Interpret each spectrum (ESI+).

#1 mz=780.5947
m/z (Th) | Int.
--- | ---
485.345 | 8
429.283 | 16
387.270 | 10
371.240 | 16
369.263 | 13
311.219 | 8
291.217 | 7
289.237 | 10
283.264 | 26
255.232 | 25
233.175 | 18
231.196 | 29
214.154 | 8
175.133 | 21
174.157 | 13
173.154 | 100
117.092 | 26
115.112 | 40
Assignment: Fragments with one fitting formula: 173.154 C10H21O2+, 115.112 C7H15O+. No confident formula. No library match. RT = 568 s

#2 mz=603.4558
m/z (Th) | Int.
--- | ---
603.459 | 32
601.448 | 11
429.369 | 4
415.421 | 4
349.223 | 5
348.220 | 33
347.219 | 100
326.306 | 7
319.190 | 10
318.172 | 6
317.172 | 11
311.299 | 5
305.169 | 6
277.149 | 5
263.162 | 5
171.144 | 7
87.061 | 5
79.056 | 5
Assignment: Ion formula probably C35H64NaO6+. This scan alone may not settle the call. Confidence 0.69. RT = 564 s.
Peaks: 263.162: C14H24NaO3+ | 317.172: C17H26NaO4+ | 347.219: C19H32NaO4+ | 429.369: C27H50NaO2+ | 603.459: C35H64NaO6+ precursor

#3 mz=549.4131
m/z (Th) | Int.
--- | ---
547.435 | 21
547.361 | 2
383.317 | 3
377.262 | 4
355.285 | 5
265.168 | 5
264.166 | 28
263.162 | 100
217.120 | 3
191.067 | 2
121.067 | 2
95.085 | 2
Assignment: C31H58NaO6+; most likely C31H58O6 as [M+Na]+. No structure assigned. Class: Glycerolipids. Confidence 0.94. RT = 570 s.
Peaks: 263.162: C14H24NaO3+ | 355.285: C21H39O4+

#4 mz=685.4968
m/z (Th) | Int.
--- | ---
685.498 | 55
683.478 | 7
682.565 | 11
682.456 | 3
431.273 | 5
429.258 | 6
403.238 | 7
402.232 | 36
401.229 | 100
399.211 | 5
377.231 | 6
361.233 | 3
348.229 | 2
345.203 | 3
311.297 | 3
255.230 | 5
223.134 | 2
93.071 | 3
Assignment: Ion formula probably C40H70NaO7+. Confidence 0.64. RT = 562 s.
Peaks: 401.229: C22H34NaO5+ | 685.498: C40H70NaO7+ precursor

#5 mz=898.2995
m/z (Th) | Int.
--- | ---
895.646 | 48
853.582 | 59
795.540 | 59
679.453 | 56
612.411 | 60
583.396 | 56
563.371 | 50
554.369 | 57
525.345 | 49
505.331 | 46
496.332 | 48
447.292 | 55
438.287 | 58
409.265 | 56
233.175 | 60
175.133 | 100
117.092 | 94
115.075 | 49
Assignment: Fragments with one fitting formula: 117.092 C6H13O2+. No confident formula. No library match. RT = 583 s

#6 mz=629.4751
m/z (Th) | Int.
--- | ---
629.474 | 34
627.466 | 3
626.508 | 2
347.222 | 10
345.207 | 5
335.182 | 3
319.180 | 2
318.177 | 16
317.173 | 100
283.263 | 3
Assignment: Ion formula probably C37H66NaO6+. Another ion of the same compound would help confirm this. Confidence 0.57. RT = 569 s.
Peaks: 345.207: C21H29O4+ | 629.474: C37H66NaO6+ precursor

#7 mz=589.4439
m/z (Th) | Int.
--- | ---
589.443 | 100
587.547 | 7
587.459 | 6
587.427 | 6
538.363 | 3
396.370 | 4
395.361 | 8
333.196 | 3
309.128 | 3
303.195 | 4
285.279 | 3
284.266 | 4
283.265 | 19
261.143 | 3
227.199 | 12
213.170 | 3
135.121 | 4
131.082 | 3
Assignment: Ion formula probably C36H61O6+. This scan alone may not settle the call. RT = 559 s

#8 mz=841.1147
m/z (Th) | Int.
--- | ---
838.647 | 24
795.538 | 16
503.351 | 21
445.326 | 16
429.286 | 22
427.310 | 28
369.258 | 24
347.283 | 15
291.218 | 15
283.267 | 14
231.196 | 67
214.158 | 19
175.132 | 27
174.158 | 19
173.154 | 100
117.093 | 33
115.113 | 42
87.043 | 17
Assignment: Fragments with one fitting formula: 173.154 C10H21O2+, 115.113 C7H15O+, 87.043 C4H7O2+. No confident formula. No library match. RT = 587 s

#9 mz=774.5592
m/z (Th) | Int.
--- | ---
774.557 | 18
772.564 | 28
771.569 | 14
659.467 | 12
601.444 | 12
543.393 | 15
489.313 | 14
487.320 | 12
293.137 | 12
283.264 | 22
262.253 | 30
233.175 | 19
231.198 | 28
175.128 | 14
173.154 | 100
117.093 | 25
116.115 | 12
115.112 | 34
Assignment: Fragments with one fitting formula: 173.154 C10H21O2+, 115.112 C7H15O+. No confident formula. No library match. RT = 567 s

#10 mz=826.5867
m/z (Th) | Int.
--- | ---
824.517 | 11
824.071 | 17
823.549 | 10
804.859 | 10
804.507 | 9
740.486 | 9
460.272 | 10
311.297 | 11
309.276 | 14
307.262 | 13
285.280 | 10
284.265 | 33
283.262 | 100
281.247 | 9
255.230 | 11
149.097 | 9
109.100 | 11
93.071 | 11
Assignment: Fragments with one fitting formula: 149.097 C10H13O+. No confident formula. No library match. RT = 574 s

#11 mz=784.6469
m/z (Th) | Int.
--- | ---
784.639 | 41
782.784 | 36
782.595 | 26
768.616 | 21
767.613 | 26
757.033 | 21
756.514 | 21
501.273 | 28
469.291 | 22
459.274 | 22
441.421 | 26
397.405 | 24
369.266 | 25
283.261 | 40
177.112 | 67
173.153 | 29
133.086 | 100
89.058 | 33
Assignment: Ion formula probably C42H90NO11+. This scan alone may not settle the call. RT = 562 s

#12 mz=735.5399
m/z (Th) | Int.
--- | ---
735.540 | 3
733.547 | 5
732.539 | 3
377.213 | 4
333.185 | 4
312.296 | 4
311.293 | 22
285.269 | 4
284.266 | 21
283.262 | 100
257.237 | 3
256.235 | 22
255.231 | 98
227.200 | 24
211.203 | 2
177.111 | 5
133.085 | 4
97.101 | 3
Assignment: Candidate ion formulas, none certain: C43H75O9+ (63% of fragment height). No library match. RT = 573 s

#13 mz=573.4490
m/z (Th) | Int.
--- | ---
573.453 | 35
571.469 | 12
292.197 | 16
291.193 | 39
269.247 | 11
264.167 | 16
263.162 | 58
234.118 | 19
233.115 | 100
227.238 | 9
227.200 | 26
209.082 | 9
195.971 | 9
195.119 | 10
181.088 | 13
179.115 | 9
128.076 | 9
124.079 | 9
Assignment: No confident formula. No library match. RT = 571 s

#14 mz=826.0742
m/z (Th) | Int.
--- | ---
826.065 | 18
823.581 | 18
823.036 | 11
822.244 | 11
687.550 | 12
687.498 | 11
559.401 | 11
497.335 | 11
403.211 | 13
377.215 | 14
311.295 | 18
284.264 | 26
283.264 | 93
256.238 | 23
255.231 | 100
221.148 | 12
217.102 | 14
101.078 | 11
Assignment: No confident formula. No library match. RT = 565 s

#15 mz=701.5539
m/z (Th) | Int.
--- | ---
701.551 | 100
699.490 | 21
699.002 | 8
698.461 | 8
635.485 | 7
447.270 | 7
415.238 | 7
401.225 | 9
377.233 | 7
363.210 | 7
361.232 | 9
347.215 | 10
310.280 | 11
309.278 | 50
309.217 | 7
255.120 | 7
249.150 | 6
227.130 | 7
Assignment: Ion formula probably C38H78NaO9+. Another ion of the same compound would help confirm this. RT = 566 s

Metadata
Organism: Homo sapiens
MS platform: maXis
This injection: side: Right; material: hand skin swab; time: lab visit; clinical group: transplant recipients, chronic illness; treatment: immunosuppressant therapy after organ transplant; method: reverse phase C18, ESI positive, maXis Impact HD; extract: methanol 100%
Dataset: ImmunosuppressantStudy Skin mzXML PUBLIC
